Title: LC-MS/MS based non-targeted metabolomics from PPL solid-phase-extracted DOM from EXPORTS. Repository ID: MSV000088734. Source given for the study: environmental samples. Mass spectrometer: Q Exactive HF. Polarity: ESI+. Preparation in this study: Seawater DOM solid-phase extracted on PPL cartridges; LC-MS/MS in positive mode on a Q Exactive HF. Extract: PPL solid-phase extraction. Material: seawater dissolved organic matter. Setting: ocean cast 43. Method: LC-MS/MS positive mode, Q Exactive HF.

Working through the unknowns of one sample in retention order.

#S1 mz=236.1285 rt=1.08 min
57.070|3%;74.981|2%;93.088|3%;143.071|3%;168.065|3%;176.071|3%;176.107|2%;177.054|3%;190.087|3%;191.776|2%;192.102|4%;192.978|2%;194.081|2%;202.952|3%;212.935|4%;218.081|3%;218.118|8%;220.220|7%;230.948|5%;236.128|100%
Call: Tentative composition C13H18NO3+.

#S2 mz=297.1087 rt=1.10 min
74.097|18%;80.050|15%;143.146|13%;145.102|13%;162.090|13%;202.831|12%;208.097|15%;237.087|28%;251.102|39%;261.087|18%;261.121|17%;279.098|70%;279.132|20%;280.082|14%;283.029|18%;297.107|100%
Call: Ion C13H17N2O6+, likely [M+H]+ of C13H16N2O6; structure open. This scan alone may not settle the call. Confidence 0.78.
Chance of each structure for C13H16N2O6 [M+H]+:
- NC(Cc1ccc(O)cc1C(=O)C(N)CC(=O)O)C(=O)O: 0.07
- O=C(O)CCCN=CC=C1C=C(C(=O)O)NC(C(=O)O)C1: 0.05
- O=C(O)CC12OC3C=CCCNC3C1C(=O)NC2C(=O)O: 0.03
- Aspartyltyrosine, NC(CC(=O)O)C(=O)NC(Cc1ccc(O)cc1)C(=O)O: 0.03
- something else: 0.82
Fragment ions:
- 297.107 = precursor
- 280.082 = C13H14NO6+ (NH3 lost)
- 279.098 = C13H15N2O5+ (H2O lost)
- 261.087 = C13H13N2O4+ (2 H2O lost)
- 208.097 = C11H14NO3+ (C2H3NO3 lost)
- 145.102 = C11H13+
- 80.050 = C5H6N+
- 74.097 = C4H12N+

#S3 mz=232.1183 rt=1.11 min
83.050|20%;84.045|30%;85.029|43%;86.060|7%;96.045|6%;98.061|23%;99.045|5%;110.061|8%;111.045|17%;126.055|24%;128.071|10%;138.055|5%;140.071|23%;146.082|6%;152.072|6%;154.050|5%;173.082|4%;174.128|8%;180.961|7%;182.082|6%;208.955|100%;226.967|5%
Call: Tentative composition C10H18NO5+. The call may need more than this one scan. Confidence 0.71.
Fragment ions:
- 182.082 = C9H12NO3+ (CH6O2 lost)
- 173.082 = C8H13O4+ (C2H5NO lost)
- 154.050 = C7H8NO3+ (C3H10O2 lost)
- 152.072 = C8H10NO2+ (C2H8O3 lost)
- 146.082 = C6H12NO3+ (C4H6O2 lost)
- 140.071 = C7H10NO2+ (C3H8O3 lost)
- 138.055 = C7H8NO2+ (C3H10O3 lost)
- 128.071 = C6H10NO2+
- 126.055 = C6H8NO2+
- 111.045 = C6H7O2+
- 110.061 = C6H8NO+
- 99.045 = C5H7O2+
- 98.061 = C5H8NO+
- 96.045 = C5H6NO+
- 86.060 = C4H8NO+
- 85.029 = C4H5O2+
- 84.045 = C4H6NO+
- 83.050 = C5H7O+

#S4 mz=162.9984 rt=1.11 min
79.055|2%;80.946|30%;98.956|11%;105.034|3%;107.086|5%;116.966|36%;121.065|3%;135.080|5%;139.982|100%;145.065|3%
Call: Likely inorganic or metal-containing ion. Confidence 0.80.

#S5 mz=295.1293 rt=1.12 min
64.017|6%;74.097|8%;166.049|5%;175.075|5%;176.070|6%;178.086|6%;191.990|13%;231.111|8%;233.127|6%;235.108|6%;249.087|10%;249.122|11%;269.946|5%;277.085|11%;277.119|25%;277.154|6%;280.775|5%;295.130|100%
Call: Tentative composition C14H19N2O5+.

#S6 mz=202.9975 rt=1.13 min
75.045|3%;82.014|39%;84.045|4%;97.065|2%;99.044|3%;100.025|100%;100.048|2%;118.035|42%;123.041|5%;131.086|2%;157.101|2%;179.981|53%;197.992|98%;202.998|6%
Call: Likely magnesium adduct ion: MgC4H7N2O4S+. Confidence 0.50.

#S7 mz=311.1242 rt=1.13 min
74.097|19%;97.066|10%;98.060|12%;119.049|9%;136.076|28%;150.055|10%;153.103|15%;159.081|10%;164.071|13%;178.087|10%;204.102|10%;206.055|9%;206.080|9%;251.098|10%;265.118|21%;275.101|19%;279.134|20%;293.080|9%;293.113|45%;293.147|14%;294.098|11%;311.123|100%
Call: Losses from the precursor: NH3 to 294.098. By mass alone: 153.103 C8H13N2O+, 150.055 C8H8NO2+, 136.076 C8H10NO+, 98.060 C5H8NO+, 74.097 C4H12N+. Possible markers: 136.076 (tyrosine immonium).

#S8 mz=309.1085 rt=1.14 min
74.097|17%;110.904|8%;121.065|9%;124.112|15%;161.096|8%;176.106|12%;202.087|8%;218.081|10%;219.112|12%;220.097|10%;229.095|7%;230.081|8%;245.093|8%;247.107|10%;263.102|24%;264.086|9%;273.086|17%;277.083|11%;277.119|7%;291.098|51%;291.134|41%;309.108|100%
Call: Ion C14H17N2O6+, likely [M+H]+ of C14H16N2O6; structure open.

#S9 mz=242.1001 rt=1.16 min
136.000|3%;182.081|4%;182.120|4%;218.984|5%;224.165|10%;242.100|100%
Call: Ion formula C9H17NNaO5+; adduct and structure open. This ion alone may not settle the call.

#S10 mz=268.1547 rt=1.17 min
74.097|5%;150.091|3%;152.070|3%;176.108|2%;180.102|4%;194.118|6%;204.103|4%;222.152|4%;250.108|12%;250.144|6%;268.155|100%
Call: Tentative composition C14H22NO4+. Confidence 0.75.
Chance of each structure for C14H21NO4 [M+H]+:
- ethyl 2-[4-[bis(2-hydroxyethyl)amino]phenyl]acetate, CCOC(=O)Cc1ccc(N(CCO)CCO)cc1: 0.20
- O=C(O)CCCCCN1C(=O)C2CCCCC2C1=O: 0.03
- something else: 0.77
Fragment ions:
- 268.155 = precursor
- 250.144 = C14H20NO3+ (H2O lost)
- 204.103 = C12H14NO2+ (C2H8O2 lost)
- 194.118 = C11H16NO2+ (C3H6O2 lost)
- 180.102 = C10H14NO2+ (C4H8O2 lost)
- 176.108 = C11H14NO+ (C3H8O3 lost)
- 152.070 = C8H10NO2+
- 74.097 = C4H12N+

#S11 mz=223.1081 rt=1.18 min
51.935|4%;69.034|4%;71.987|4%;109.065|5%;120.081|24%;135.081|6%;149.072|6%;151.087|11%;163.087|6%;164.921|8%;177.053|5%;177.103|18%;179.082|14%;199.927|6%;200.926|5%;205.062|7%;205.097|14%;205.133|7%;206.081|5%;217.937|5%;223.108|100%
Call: Ion C11H15N2O3+, likely [M+H]+ of C11H14N2O3; structure open. Confidence 0.71.
Fragment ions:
- 223.108 = precursor
- 205.097 = C11H13N2O2+ (H2O lost)
- 179.082 = C9H11N2O2+ (C2H4O lost)
- 177.103 = C10H13N2O+ (CH2O2 lost)
- 163.087 = C9H11N2O+ (C2H4O2 lost)
- 151.087 = C8H11N2O+ (C3H4O2 lost)
- 149.072 = C8H9N2O+ (C3H6O2 lost)
- 135.081 = C9H11O+ (C2H4N2O2 lost)
- 120.081 = C8H10N+
- 109.065 = C7H9O+
- 69.034 = C4H5O+

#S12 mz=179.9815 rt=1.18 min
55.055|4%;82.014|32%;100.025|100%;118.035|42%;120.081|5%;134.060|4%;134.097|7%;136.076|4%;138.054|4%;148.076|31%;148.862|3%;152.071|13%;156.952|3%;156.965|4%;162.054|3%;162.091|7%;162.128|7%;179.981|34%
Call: Losses from the precursor: SO3 to 100.025.

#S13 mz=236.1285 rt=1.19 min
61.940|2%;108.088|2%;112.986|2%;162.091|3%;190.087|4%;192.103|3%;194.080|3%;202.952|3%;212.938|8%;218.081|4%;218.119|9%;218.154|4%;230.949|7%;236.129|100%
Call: Ion formula C13H18NO3+; adduct and structure open. This scan alone may not settle the call.

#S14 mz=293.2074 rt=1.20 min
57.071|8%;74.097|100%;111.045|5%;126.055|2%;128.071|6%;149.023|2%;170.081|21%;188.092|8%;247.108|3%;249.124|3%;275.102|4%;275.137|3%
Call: Tentative composition C13H29N2O5+. This ion alone may not settle the call. Confidence 0.62.
Fragment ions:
- 128.071 = C6H10NO2+
- 111.045 = C6H7O2+
- 74.097 = C4H12N+
- 57.071 = C4H9+

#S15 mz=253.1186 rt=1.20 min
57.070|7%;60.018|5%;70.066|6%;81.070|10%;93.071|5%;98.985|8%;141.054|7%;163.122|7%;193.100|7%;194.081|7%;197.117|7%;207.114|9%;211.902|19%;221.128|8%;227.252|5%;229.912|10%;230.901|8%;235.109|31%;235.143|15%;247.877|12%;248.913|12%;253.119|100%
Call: Tentative composition C12H17N2O4+.

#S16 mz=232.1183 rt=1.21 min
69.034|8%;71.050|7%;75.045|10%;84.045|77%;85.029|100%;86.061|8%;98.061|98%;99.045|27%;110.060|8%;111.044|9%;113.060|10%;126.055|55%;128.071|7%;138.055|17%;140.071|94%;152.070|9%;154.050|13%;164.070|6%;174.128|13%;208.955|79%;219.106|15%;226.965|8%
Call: Tentative composition C10H18NO5+. Confidence 0.55.
Fragment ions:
- 154.050 = C7H8NO3+ (C3H10O2 lost)
- 152.070 = C8H10NO2+ (C2H8O3 lost)
- 140.071 = C7H10NO2+ (C3H8O3 lost)
- 138.055 = C7H8NO2+ (C3H10O3 lost)
- 128.071 = C6H10NO2+
- 126.055 = C6H8NO2+
- 113.060 = C6H9O2+
- 111.044 = C6H7O2+
- 110.060 = C6H8NO+
- 99.045 = C5H7O2+
- 98.061 = C5H8NO+
- 86.061 = C4H8NO+
- 85.029 = C4H5O2+
- 84.045 = C4H6NO+
- 75.045 = C3H7O2+
- 71.050 = C4H7O+
- 69.034 = C4H5O+

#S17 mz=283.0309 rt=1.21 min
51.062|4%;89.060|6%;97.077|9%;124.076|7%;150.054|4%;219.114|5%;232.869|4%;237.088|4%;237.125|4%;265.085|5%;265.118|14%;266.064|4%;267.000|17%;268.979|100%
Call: By mass alone: 89.060 C4H9O2+.

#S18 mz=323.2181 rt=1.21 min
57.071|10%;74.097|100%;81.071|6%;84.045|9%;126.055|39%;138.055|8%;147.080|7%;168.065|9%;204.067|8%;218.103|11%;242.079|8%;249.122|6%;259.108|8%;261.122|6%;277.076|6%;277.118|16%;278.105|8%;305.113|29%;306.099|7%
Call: Tentative composition C14H31N2O6+. This ion alone may not settle the call. Confidence 0.50.
Fragment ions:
- 168.065 = C8H10NO3+
- 147.080 = C10H11O+
- 138.055 = C7H8NO2+
- 126.055 = C6H8NO2+
- 84.045 = C4H6NO+
- 74.097 = C4H12N+
- 57.071 = C4H9+

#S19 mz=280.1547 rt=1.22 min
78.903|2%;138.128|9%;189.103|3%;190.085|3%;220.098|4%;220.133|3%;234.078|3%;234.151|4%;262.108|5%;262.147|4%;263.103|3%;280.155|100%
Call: Tentative composition C15H22NO4+.

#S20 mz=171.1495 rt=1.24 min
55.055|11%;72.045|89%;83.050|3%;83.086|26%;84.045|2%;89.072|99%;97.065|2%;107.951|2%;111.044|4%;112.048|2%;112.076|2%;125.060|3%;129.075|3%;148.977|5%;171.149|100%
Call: Ion C9H19N2O+, likely [M+H]+ of C9H18N2O; structure open. Confidence 0.89.
Chance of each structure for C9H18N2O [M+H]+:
- 3-Cyclohexyl-1,1-dimethylurea, CN(C)C(=O)NC1CCCCC1: 0.14
- something else: 0.86
Fragment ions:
- 171.149 = precursor
- 89.072 = C3H9N2O+ (C6H10 lost)
- 83.086 = C6H11+ (C3H8N2O lost)
- 72.045 = C3H6NO+ (C6H13N lost)
- 55.055 = C4H7+

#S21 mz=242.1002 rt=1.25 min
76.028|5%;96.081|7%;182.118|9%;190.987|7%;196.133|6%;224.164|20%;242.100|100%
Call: Ion formula C9H17NNaO5+; adduct and structure open. This ion alone may not settle the call.

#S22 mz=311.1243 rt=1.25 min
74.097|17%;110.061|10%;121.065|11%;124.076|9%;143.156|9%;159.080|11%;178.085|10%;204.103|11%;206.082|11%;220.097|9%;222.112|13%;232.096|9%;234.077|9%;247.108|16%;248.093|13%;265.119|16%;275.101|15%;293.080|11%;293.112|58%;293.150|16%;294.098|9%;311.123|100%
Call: Tentative composition C14H19N2O6+. Confidence 0.62.
Fragment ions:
- 311.123 = precursor
- 294.098 = C14H16NO6+ (NH3 lost)
- 265.119 = C13H17N2O4+ (CH2O2 lost)
- 248.093 = C13H14NO4+ (CH5NO2 lost)
- 247.108 = C13H15N2O3+ (CH2O2 + H2O lost)
- 234.077 = C12H12NO4+ (C2H7NO2 lost)
- 222.112 = C12H16NO3+ (C2H3NO3 lost)
- 220.097 = C12H14NO3+ (C2H5NO3 lost)
- 206.082 = C11H12NO3+
- 204.103 = C12H14NO2+
- 159.080 = C11H11O+
- 124.076 = C7H10NO+
- 121.065 = C8H9O+
- 110.061 = C6H8NO+
- 74.097 = C4H12N+
